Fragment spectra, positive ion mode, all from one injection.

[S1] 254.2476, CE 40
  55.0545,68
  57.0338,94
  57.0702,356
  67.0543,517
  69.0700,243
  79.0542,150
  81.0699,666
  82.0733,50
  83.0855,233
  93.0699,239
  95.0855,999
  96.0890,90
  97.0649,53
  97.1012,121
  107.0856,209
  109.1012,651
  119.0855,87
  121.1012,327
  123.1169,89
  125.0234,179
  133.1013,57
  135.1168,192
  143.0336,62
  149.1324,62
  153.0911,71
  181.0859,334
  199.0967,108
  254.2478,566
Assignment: Small ions: 109.1012 C8H13+, 95.0855 C7H11+, 81.0699 C6H9+, 67.0543 C5H7+, 57.0702 C4H9+. The spectrum may be mixed. Retention time: 9.8 min.

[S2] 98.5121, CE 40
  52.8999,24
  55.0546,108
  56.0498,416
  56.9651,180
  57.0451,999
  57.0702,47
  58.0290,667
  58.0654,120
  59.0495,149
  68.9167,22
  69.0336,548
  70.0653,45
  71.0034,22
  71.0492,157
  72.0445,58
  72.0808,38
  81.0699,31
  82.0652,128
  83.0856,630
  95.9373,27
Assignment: No annotation. The spectrum may be mixed. Retention time: 9.9 min.

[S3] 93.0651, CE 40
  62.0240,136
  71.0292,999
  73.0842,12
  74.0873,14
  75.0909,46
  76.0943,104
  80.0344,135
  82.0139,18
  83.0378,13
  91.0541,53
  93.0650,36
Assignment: Losses from the precursor: CH5N to 62.0240. Retention time: 9.9 min.

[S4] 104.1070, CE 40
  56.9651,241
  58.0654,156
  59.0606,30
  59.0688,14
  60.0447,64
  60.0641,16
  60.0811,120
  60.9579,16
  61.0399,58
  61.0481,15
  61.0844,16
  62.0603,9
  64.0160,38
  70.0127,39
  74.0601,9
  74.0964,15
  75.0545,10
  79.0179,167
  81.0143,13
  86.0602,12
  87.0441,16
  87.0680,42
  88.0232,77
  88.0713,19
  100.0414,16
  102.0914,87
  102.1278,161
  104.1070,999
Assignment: Tentative composition C5H14NO+. This spectrum alone may not be enough to confirm it. The spectrum may be mixed. Retention time: 9.9 min.

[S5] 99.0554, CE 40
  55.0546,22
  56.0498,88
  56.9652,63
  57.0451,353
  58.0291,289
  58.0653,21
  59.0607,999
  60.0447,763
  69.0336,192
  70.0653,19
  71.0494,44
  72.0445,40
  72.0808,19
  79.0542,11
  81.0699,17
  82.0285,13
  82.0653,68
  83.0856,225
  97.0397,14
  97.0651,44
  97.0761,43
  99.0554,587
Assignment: Likely formula C4H6N2O ([M+H]+, ion C4H7N2O+). Confidence 0.87. The spectrum may be mixed. Retention time: 9.9 min.

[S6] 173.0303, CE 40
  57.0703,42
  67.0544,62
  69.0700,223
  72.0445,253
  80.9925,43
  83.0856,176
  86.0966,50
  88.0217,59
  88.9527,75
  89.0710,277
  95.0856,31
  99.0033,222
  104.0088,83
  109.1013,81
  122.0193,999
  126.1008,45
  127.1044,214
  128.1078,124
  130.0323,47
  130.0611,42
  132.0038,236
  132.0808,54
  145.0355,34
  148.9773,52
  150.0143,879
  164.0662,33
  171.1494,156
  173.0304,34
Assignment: Not annotated. Retention time: 9.9 min.

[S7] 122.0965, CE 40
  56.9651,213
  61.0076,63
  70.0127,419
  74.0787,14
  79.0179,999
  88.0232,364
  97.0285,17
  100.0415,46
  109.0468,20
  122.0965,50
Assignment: Tentative composition C8H12N+. This spectrum alone may not be enough to confirm it. Much of the strong signal is not assigned to this ion. The spectrum may be mixed. Retention time: 9.9 min.

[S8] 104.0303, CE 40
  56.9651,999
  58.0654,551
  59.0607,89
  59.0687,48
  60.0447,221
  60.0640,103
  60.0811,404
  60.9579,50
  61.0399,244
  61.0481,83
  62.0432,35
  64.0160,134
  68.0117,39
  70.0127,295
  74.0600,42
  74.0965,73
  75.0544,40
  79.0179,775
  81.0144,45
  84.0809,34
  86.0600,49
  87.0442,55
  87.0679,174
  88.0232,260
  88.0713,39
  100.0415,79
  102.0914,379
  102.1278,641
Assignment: Unknown. The spectrum may be mixed. Retention time: 9.9 min.

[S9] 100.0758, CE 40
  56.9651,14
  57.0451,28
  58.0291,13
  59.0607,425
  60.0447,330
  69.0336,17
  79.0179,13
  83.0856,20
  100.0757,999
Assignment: The ion is C5H10NO+. Retention time: 9.9 min.

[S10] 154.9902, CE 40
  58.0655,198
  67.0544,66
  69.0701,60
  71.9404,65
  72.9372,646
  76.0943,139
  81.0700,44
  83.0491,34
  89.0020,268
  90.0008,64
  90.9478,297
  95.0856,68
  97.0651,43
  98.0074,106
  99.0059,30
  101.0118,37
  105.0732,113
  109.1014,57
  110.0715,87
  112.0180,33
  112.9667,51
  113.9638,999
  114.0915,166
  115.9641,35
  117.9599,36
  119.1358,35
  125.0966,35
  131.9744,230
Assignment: Probably not a sample metabolite as such: iron adduct ion, FeC4H7N2O+. Confidence 0.96. Retention time: 9.9 min.

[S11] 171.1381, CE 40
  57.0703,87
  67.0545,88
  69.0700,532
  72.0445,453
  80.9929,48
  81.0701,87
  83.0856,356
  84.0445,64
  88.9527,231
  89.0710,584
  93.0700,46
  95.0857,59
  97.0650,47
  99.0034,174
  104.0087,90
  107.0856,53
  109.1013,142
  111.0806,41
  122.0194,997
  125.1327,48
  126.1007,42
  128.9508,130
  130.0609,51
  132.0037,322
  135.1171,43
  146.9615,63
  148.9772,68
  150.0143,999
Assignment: Main product ions: 109.1013 C8H13+, 83.0856 C6H11+, 69.0700 C5H9+. Likely formula C10H18O2 ([M+H]+, ion C10H19O2+). Much of the strong signal is not assigned to this ion. The spectrum may be mixed. Retention time: 9.9 min.

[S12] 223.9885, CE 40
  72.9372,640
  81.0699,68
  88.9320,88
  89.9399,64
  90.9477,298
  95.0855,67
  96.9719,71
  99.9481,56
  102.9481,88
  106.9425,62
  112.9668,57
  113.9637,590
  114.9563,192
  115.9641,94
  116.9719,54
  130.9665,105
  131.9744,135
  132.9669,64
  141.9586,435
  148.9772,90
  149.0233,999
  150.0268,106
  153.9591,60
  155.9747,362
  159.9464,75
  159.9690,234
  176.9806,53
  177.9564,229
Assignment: Reads as inorganic or metal-containing ion. Confidence 0.65. Retention time: 9.9 min.

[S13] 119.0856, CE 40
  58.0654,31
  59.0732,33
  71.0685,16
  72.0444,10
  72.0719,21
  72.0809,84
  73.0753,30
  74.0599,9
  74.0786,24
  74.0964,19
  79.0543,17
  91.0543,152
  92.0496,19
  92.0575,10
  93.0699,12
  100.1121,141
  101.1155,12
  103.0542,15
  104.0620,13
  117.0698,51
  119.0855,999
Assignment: Tentative composition C9H11+. Possibly formed in the source. Retention time: 9.9 min.

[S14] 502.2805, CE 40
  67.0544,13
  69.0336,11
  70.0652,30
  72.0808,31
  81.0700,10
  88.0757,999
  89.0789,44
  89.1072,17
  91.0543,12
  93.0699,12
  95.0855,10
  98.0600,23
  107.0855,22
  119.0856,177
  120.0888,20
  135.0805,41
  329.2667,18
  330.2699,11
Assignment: Formula candidates: C28H40NO7+ 0.79. Assuming C28H40NO7+: assigned ions: 135.0805 C9H11O+, 119.0856 C9H11+, 88.0757 C4H10NO+. Retention time: 9.9 min.

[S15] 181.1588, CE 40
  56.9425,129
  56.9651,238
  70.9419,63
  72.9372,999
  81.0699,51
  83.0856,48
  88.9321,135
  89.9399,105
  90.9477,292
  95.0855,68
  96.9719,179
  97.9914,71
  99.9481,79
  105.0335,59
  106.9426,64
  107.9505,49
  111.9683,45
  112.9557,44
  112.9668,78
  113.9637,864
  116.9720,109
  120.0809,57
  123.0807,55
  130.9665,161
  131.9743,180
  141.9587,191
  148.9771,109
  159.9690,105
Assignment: The ion is C12H21O+. Another ion of the same compound would help confirm this. Much of the strong signal is not assigned to this ion. Retention time: 9.9 min.

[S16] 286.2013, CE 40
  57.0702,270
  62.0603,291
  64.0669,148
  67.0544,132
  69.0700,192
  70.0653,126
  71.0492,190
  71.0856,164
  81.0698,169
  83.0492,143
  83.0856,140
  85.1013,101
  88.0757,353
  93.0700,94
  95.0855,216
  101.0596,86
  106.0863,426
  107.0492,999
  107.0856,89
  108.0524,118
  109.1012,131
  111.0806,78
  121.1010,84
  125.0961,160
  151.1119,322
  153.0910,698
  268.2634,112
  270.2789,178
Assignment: Fragments: 153.0910 C9H13O2+, 107.0492 C7H7O+, 106.0863 C4H12NO2+. Tentative composition C15H28NO4+. Confidence 0.89. Retention time: 9.9 min.

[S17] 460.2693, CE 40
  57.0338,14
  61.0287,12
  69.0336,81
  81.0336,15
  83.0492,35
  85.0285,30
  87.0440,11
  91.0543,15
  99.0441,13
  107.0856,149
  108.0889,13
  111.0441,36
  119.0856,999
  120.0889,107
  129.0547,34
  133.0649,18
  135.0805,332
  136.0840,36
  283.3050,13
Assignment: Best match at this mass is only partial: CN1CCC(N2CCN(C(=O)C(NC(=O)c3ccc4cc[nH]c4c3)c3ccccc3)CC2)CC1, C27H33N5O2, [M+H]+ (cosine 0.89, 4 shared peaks). Formula candidates: C26H38NO6+ 0.89. Small ions: 135.0805 C9H11O+, 119.0856 C9H11+, 107.0856 C8H11+, 69.0336 C4H5O+. Retention time: 9.9 min.

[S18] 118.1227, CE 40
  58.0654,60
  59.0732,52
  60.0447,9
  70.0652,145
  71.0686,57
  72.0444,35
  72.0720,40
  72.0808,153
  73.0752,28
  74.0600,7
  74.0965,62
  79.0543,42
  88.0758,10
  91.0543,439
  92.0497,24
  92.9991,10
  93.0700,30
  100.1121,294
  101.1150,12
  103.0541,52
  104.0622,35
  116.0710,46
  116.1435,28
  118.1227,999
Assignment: Peaks explained: 100.1121 C6H14N+, 74.0965 C4H12N+, 72.0808 C4H10N+, 70.0652 C4H8N+, 58.0654 C3H8N+. The ion is C6H16NO+. Class: Organonitrogen compounds. Confidence 1.00. The spectrum may be mixed. Retention time: 9.9 min.

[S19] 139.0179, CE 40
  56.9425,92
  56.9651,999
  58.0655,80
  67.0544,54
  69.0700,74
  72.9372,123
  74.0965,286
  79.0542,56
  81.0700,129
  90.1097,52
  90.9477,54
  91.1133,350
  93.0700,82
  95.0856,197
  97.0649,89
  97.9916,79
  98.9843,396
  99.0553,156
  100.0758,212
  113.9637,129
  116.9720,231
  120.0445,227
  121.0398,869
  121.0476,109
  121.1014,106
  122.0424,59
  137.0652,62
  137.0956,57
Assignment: Unknown. Retention time: 9.9 min.

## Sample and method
Source: Caenorhabditis elegans
Treatment: heat shock
Method: positive mode
Extract: Unfractionated
Data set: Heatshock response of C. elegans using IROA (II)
